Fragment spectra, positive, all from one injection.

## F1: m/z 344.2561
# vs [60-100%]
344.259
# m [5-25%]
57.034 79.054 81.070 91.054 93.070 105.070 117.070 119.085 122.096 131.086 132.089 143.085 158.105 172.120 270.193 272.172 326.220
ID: Small ions: 143.085 C11H11+, 131.086 C10H11+, 122.096 C8H12N+, 119.085 C9H11+, 117.070 C9H9+, 105.070 C8H9+, 93.070 C7H9+, 91.054 C7H7+, 81.070 C6H9+, 79.054 C6H7+, 57.034 C3H5O+. No confident formula. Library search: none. Retention 395 s.

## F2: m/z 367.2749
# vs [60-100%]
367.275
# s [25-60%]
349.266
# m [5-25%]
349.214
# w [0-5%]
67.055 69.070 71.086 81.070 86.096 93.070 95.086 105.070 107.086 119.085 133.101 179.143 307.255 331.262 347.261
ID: Small ions: 95.086 C7H11+, 86.096 C5H12N+, 81.070 C6H9+, 69.070 C5H9+. No confident formula. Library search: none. Retention 396 s.

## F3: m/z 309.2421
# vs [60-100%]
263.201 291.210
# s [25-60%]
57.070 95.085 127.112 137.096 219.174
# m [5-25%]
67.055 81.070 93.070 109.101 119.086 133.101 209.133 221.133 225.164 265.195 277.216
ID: Composition C19H33O3+; not identified further. Class: Fatty Acyls. This scan alone may not settle the call. Retention 396 s.
Assigned peaks: 57.070: C4H9+; 67.055: C5H7+; 81.070: C6H9+; 93.070: C7H9+; 95.085: C7H11+; 109.101: C8H13+; 119.086: C9H11+; 127.112: C8H15O+; 133.101: C10H13+; 137.096: C9H13O+; 219.174: C15H23O+ loss of C4H10O2; 225.164: C17H21+ loss of C2H12O3; 263.201: C17H27O2+ loss of C2H6O; 277.216: C18H29O2+ loss of CH4O

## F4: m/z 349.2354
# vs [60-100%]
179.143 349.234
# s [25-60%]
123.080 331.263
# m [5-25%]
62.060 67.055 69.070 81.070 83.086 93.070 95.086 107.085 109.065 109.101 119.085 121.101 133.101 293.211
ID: Ion formula probably C19H34NaO4+. Retention 397 s.
Assigned peaks: 67.055: C5H7+; 69.070: C5H9+; 81.070: C6H9+; 83.086: C6H11+; 93.070: C7H9+; 95.086: C7H11+; 107.085: C8H11+; 109.065: C7H9O+; 109.101: C8H13+; 119.085: C9H11+; 121.101: C9H13+; 123.080: C8H11O+; 133.101: C10H13+; 179.143: C12H19O+; 293.211: C18H29O3+ loss of CH5NaO; 349.234: C19H34NaO4+ precursor

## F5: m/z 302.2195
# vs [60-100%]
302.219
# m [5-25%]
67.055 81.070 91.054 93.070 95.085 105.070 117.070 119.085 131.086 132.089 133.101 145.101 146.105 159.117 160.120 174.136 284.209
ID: Composition C20H29O2+; not identified further. What was isolated is the M+1 isotope of that ion. Retention 399 s.

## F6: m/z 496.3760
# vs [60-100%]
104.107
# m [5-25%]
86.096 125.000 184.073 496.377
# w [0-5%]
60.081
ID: Likely the lipid LPC O-17:0 (C25H54NO6P, [M+H]+). Retention 400 s.
Assigned peaks: 60.081: C3H10N+; 86.096: C5H12N+; 104.107: C5H14NO+; 125.000: C2H6O4P+; 184.073: C5H15NO4P+; 496.377: C25H55NO6P+ precursor

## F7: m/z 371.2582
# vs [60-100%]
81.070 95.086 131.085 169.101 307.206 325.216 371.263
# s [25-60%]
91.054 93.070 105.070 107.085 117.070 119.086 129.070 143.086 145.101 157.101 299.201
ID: A weak lead: FA 22:6;O2 ethyl ester, C24H36O4, [M+H-H2O]+. Retention 401 s.
Assigned peaks: 81.070: C6H9+; 91.054: C7H7+; 93.070: C7H9+; 95.086: C7H11+; 105.070: C8H9+; 107.085: C8H11+; 117.070: C9H9+; 119.086: C9H11+; 129.070: C10H9+; 131.085: C10H11+; 143.086: C11H11+; 145.101: C11H13+; 157.101: C12H13+; 169.101: C13H13+; 299.201: C20H27O2+ loss of C4H8O; 307.206: C22H27O+ loss of C2H8O2; 325.216: C22H29O2+ loss of C2H6O

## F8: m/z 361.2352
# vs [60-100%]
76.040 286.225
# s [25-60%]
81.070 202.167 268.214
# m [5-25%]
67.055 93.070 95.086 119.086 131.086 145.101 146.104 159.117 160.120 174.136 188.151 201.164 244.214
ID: Ion formula probably C20H34NaO4+. This scan alone may not settle the call. Retention 401 s.

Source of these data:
Source given for the study: environmental samples
Instrument: Q Exactive
Study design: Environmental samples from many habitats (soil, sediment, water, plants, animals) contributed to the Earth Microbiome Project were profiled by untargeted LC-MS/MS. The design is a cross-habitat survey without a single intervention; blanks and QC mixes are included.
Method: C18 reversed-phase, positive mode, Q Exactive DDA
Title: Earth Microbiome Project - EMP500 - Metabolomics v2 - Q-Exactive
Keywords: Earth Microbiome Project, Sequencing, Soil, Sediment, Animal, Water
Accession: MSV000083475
